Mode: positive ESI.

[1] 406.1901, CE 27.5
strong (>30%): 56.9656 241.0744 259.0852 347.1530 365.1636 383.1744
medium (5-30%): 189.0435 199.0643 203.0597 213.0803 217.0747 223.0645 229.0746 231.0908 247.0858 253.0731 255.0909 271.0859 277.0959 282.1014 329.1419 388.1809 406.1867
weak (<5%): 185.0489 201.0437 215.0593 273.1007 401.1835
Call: Reads as metal adduct ion. Confidence 0.68.

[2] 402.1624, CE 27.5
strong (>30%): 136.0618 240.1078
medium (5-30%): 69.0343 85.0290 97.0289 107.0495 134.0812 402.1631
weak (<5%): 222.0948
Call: Fragments with one fitting formula: 136.0618 C5H6N5+, 134.0812 C5H12NO3+, 107.0495 C7H7O+, 97.0289 C5H5O2+, 85.0290 C4H5O2+. Possible markers: 136.0618 (protonated adenine). No formula scored well. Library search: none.

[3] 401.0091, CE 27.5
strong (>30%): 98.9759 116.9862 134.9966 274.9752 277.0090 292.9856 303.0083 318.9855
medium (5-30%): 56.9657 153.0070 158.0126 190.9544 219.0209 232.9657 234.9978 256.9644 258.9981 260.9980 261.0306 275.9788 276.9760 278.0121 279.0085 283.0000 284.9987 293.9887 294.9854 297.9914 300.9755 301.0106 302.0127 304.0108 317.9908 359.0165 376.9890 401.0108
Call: Reads as calcium adduct ion (CaC13H15NO9S+). Confidence 0.72.

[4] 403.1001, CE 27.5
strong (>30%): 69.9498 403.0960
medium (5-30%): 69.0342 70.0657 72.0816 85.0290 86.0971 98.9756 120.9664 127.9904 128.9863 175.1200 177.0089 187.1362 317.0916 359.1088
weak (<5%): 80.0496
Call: Fragments with one fitting formula: 85.0290 C4H5O2+, 80.0496 C5H6N+, 70.0657 C4H8N+. Possible markers: 70.0657 (proline immonium). No formula scored well. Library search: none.

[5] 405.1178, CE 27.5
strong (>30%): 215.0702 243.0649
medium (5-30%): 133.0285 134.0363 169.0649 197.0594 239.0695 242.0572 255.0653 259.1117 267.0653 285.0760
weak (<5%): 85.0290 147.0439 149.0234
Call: [M+H]+ of C20H20O9; probably Moracin, OCC1OC(Oc2cc(O)cc(-c3cc4ccc(O)cc4o3)c2)C(O)C(O)C1O or a near isomer. Confidence 0.89.
Peak formulas, by exact mass: 85.0290 C4H5O2+; 133.0285 C8H5O2+; 147.0439 C9H7O2+; 149.0234 C8H5O3+; 169.0649 C12H9O+; 197.0594 C13H9O2+; 215.0702 C13H11O3+; 243.0649 C14H11O4+; 255.0653 C15H11O4+; 259.1117 C19H15O+; 267.0653 C16H11O4+; 285.0760 C16H13O5+

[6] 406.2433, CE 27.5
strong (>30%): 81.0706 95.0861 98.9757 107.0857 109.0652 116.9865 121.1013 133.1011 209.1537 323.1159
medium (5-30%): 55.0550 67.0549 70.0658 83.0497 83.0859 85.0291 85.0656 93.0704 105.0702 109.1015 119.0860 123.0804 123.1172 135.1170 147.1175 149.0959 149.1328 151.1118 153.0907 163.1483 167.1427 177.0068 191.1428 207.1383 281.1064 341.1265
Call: Best ion formula, uncertain: C19H36NO8+. This spectrum alone may not be enough to confirm it. Confidence 0.61.
Peak formulas, by exact mass: 55.0550 C4H7+; 67.0549 C5H7+; 81.0706 C6H9+; 83.0497 C5H7O+; 83.0859 C6H11+; 85.0291 C4H5O2+; 85.0656 C5H9O+; 93.0704 C7H9+; 95.0861 C7H11+; 105.0702 C8H9+; 107.0857 C8H11+; 109.0652 C7H9O+; 109.1015 C8H13+; 119.0860 C9H11+; 121.1013 C9H13+; 123.0804 C8H11O+; 123.1172 C9H15+; 133.1011 C10H13+; 135.1170 C10H15+; 147.1175 C11H15+; 149.0959 C10H13O+; 149.1328 C11H17+; 151.1118 C10H15O+; 153.0907 C9H13O2+; 163.1483 C12H19+; 167.1427 C11H19O+; 191.1428 C13H19O+; 207.1383 C13H19O2+; 209.1537 C13H21O2+

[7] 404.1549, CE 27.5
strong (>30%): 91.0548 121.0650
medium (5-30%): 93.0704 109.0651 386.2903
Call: C17H26NO10+; most likely C17H22O10 as [M+NH4]+. No structure assigned. Confidence 0.80.
Peak formulas, by exact mass: 91.0548 C7H7+; 93.0704 C7H9+; 109.0651 C7H9O+; 121.0650 C8H9O+
Candidates for C17H22O10 [M+NH4]+, with the chance of each: COc1ccccc1COC1OC(COC(=O)CC(=O)O)C(O)C(O)C1O (in silico): 0.17; not listed: 0.83

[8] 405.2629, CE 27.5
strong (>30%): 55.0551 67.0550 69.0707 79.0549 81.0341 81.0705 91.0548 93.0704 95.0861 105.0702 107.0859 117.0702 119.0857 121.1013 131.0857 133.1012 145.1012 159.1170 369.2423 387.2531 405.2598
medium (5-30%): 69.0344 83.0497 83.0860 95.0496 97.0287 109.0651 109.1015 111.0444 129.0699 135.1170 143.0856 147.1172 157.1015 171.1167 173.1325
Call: Precursor loses H2O to 387.2531, 2 H2O to 369.2423. Fragments with one fitting formula: 173.1325 C13H17+, 171.1167 C13H15+, 159.1170 C12H15+, 157.1015 C12H13+, 147.1172 C11H15+, 145.1012 C11H13+, 143.0856 C11H11+, 135.1170 C10H15+, 133.1012 C10H13+, 131.0857 C10H11+, 129.0699 C10H9+, 121.1013 C9H13+, 119.0857 C9H11+, 117.0702 C9H9+, 111.0444 C6H7O2+, 109.1015 C8H13+, 109.0651 C7H9O+, 107.0859 C8H11+, 105.0702 C8H9+, 97.0287 C5H5O2+, 95.0861 C7H11+, 95.0496 C6H7O+, 93.0704 C7H9+, 91.0548 C7H7+, 83.0860 C6H11+, 83.0497 C5H7O+. Possible markers: 91.0548 (benzyl or tropylium). No formula scored well. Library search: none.

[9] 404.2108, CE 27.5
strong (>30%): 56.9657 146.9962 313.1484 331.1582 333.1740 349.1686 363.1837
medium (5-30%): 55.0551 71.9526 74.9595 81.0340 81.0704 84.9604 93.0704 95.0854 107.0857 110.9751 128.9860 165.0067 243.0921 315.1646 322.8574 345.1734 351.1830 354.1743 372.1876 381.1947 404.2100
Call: Precursor loses C3H9NO2 to 313.1484. Fragments with one fitting formula: 107.0857 C8H11+, 95.0854 C7H11+, 93.0704 C7H9+, 81.0704 C6H9+, 81.0340 C5H5O+. No formula scored well. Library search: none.

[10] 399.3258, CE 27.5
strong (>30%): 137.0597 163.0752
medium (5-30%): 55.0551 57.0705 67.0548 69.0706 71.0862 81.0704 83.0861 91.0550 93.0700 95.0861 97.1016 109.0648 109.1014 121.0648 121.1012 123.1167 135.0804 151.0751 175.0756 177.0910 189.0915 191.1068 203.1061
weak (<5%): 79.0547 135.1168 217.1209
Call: C27H43O2+; most likely C27H42O2 as [M+H]+. No structure assigned. Class: Prenol lipids. Confidence 0.73.
Peak formulas, by exact mass: 55.0551 C4H7+; 57.0705 C4H9+; 67.0548 C5H7+; 69.0706 C5H9+; 71.0862 C5H11+; 79.0547 C6H7+; 81.0704 C6H9+; 83.0861 C6H11+; 91.0550 C7H7+; 93.0700 C7H9+; 95.0861 C7H11+; 97.1016 C7H13+; 109.0648 C7H9O+; 109.1014 C8H13+; 121.0648 C8H9O+; 121.1012 C9H13+; 123.1167 C9H15+; 135.0804 C9H11O+; 135.1168 C10H15+; 137.0597 C8H9O2+; 151.0751 C9H11O2+; 163.0752 C10H11O2+; 175.0756 C11H11O2+; 177.0910 C11H13O2+; 189.0915 C12H13O2+; 191.1068 C12H15O2+; 203.1061 C13H15O2+
Candidates for C27H42O2 [M+H]+, with the chance of each: CC(C)=CCCC(C)=CCCC(C)CCCC1(C)CCc2cc(O)cc(C)c2O1: 0.30; not listed: 0.70

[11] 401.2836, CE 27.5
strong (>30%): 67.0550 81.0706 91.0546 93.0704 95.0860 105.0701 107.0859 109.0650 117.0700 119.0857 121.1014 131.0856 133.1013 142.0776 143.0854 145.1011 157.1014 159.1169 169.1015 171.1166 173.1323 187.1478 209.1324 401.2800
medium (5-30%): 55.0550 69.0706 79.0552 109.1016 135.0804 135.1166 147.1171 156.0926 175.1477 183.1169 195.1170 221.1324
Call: Candidate ion formulas, none certain: C29H37O+ 0.87. Assuming C29H37O+: main product ions: 221.1324 C17H17+, 209.1324 C16H17+, 195.1170 C15H15+, 187.1478 C14H19+, 183.1169 C14H15+, 175.1477 C13H19+, 173.1323 C13H17+, 171.1166 C13H15+, 169.1015 C13H13+, 159.1169 C12H15+, 157.1014 C12H13+, 147.1171 C11H15+, 145.1011 C11H13+, 143.0854 C11H11+, 135.1166 C10H15+, 135.0804 C9H11O+, 133.1013 C10H13+, 131.0856 C10H11+, 121.1014 C9H13+, 119.0857 C9H11+, 117.0700 C9H9+, 109.1016 C8H13+, 109.0650 C7H9O+, 107.0859 C8H11+, 105.0701 C8H9+, 95.0860 C7H11+, 93.0704 C7H9+, 91.0546 C7H7+, 81.0706 C6H9+, 79.0552 C6H7+, 69.0706 C5H9+, 67.0550 C5H7+, 55.0550 C4H7+. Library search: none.

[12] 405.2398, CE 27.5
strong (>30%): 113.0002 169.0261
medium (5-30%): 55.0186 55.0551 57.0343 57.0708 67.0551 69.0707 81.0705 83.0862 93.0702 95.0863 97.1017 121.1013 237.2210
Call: Fragments with one fitting formula: 121.1013 C9H13+, 97.1017 C7H13+, 93.0702 C7H9+, 81.0705 C6H9+. Candidate ion formulas, none certain: C20H38O6P+ 0.41. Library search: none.

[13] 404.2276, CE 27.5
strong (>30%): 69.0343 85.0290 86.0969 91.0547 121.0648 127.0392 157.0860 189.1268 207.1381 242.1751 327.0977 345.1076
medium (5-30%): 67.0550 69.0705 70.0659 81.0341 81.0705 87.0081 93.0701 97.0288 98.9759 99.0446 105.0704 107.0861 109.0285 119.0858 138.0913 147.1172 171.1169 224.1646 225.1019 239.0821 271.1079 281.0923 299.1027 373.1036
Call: Best ion formula, uncertain: C19H34NO8+. Confidence 0.61.
Peak formulas, by exact mass: 67.0550 C5H7+; 69.0343 C4H5O+; 69.0705 C5H9+; 81.0341 C5H5O+; 81.0705 C6H9+; 85.0290 C4H5O2+; 87.0081 C3H3O3+; 91.0547 C7H7+; 93.0701 C7H9+; 97.0288 C5H5O2+; 99.0446 C5H7O2+; 105.0704 C8H9+; 107.0861 C8H11+; 109.0285 C6H5O2+; 119.0858 C9H11+; 121.0648 C8H9O+; 127.0392 C6H7O3+; 147.1172 C11H15+; 157.0860 C8H13O3+; 171.1169 C13H15+; 189.1268 C13H17O+; 207.1381 C13H19O2+; 224.1646 C13H22NO2+; 242.1751 C13H24NO3+

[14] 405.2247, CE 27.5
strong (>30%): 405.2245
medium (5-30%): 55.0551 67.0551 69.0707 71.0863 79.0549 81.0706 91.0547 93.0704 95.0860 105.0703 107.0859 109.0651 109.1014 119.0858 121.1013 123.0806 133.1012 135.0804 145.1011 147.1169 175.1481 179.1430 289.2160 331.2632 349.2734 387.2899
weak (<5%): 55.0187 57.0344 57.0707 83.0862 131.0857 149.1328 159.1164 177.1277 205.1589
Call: Fragments with one fitting formula: 149.1328 C11H17+, 147.1169 C11H15+, 145.1011 C11H13+, 135.0804 C9H11O+, 133.1012 C10H13+, 131.0857 C10H11+, 123.0806 C8H11O+, 121.1013 C9H13+, 119.0858 C9H11+, 109.1014 C8H13+, 109.0651 C7H9O+, 107.0859 C8H11+, 105.0703 C8H9+, 95.0860 C7H11+, 93.0704 C7H9+, 91.0547 C7H7+. Possible markers: 91.0547 (benzyl or tropylium). No formula scored well. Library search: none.

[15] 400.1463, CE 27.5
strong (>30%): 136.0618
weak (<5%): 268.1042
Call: Tentatively Nc1ncnc2c1ncn2C1OC(COC2OC(CO)C(O)C2O)C(O)C1O or a related isomer (C15H21N5O8, [M+H]+). Class: Purine nucleosides. Confidence 0.51.
Peak formulas, by exact mass: 136.0618 C5H6N5+; 268.1042 C10H14N5O4+
Candidates for C15H21N5O8 [M+H]+, with the chance of each: Nc1ncnc2c1ncn2C1OC(COC2OC(CO)C(O)C2O)C(O)C1O: 0.34; Nc1ncnc2c1ncn2C1OC(CO)C(OC2OC(CO)C(O)C2O)C1O: 0.18; Nc1ncnc2c1ncn2C1OC(CO)C(O)C1OC1OC(CO)C(O)C1O: 0.11; Nc1ncnc2c1ncn2C1OC(COC2OCC(O)C(O)C2O)C(O)C1O: 0.04; OCC1OC(Nc2ncnc3c2ncn3C2OC(CO)C(O)C2O)C(O)C1O: 0.04; not listed: 0.29

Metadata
Source given for the study: Morus alba
MS platform: Q Exactive
Dataset: Reference metabolome of Morus alba, several tissues, redundant spectra removed
